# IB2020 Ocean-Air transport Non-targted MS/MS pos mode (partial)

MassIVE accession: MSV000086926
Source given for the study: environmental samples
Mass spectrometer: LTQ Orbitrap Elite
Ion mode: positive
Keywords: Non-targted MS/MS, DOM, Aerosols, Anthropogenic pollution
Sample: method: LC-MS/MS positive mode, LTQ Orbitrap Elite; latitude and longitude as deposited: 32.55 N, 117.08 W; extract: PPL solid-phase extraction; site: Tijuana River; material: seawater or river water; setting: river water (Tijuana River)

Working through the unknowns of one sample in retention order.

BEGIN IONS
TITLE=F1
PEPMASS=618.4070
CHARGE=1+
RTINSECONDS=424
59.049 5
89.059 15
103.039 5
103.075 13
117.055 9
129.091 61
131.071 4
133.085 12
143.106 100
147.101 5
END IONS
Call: Ion formula probably C28H60NO13+. (p = 0.59).
Peak assignments: m/z 147.101 C7H15O3+; m/z 143.106 C8H15O2+; m/z 133.085 C6H13O3+; m/z 131.071 C6H11O3+; m/z 129.091 C7H13O2+; m/z 117.055 C5H9O3+; m/z 103.075 C5H11O2+; m/z 103.039 C4H7O3+; m/z 89.059 C4H9O2+; m/z 59.049 C3H7O+

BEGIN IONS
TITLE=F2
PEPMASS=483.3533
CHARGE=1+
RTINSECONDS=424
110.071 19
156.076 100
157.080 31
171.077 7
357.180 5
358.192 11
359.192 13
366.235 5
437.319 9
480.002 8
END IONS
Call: Ion formula probably C24H51O9+. This scan alone may not settle the call.

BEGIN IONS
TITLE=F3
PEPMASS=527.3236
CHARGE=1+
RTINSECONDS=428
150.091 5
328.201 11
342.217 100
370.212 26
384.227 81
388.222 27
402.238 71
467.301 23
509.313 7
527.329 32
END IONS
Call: Tentative formulas, best first: C29H43N4O5+, score 0.81. Under C29H43N4O5+: main product ions: 467.301 C27H39N4O3+, 402.238 C22H32N3O4+, 388.222 C21H30N3O4+, 384.227 C22H30N3O3+, 370.212 C21H28N3O3+, 342.217 C20H28N3O2+, 328.201 C19H26N3O2+, 150.091 C9H12NO+. Mass differences fit C2H4O2 to 467.301.

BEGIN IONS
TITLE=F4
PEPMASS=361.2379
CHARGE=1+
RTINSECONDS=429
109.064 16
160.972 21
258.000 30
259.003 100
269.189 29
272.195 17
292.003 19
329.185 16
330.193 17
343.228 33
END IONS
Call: C22H33O4+; most likely C22H32O4 as [M+H]+. No structure assigned.

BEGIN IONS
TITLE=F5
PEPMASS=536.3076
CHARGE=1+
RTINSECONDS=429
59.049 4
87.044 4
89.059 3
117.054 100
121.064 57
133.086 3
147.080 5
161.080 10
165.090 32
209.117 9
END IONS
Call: Tentatively COC(=O)COCCOCCOCCOCCOCCOCCOCCOCCOc1ccccc1 (C25H42O11, [M+NH4]+). Likely class: Phenol ethers. (p = 0.57).
Structure candidates for C25H42O11 [M+NH4]+, most likely first: 57% COC(=O)COCCOCCOCCOCCOCCOCCOCCOCCOc1ccccc1; 8% O=C(O)CCOCCOCCOCCOCCOCCOCCOCCOCCOc1ccccc1; 35% not listed
Peak assignments: m/z 209.117 C12H17O3+; m/z 165.090 C10H13O2+; m/z 161.080 C7H13O4+; m/z 147.080 C10H11O+; m/z 121.064 C8H9O+; m/z 117.054 C5H9O3+; m/z 87.044 C4H7O2+

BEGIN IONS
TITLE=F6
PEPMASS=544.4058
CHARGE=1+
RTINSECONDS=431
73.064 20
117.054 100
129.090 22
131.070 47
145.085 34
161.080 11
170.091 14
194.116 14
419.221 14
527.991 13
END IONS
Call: C26H58NO10+; most likely C26H54O10 as [M+NH4]+. No structure assigned. (p = 0.72).
Peak assignments: m/z 194.116 C11H16NO2+; m/z 161.080 C7H13O4+; m/z 145.085 C7H13O3+; m/z 131.070 C6H11O3+; m/z 129.090 C7H13O2+; m/z 117.054 C5H9O3+; m/z 73.064 C4H9O+

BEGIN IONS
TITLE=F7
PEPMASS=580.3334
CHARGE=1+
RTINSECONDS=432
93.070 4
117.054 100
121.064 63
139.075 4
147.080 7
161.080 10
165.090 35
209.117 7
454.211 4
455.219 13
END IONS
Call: Tentatively COC(=O)COCCOCCOCCOCCOCCOCCOCCOCCOCCOc1ccccc1 (C27H46O12, [M+NH4]+). Likely class: Phenol ethers. (p = 0.57).
Structure candidates for C27H46O12 [M+NH4]+, most likely first: 57% COC(=O)COCCOCCOCCOCCOCCOCCOCCOCCOCCOc1ccccc1; 6% O=C(O)CCOCCOCCOCCOCCOCCOCCOCCOCCOCCOc1ccccc1; 37% not listed
Peak assignments: m/z 209.117 C12H17O3+; m/z 165.090 C10H13O2+; m/z 161.080 C7H13O4+; m/z 147.080 C10H11O+; m/z 121.064 C8H9O+; m/z 117.054 C5H9O3+; m/z 93.070 C7H9+

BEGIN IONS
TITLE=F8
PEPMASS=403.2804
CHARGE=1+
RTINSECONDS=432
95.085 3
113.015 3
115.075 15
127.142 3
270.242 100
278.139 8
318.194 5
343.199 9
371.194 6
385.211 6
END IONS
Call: Ion formula probably C20H39N2O6+. (p = 0.51).
Structure candidates for C20H38N2O6 [M+H]+, most likely first: 44% CCCCCCCCCCCC(=O)N(CCO)CCN(CC(=O)O)CC(=O)O; 56% not listed
Peak assignments: m/z 270.242 C16H32NO2+ (C4H7NO4 lost); m/z 115.075 C6H11O2+
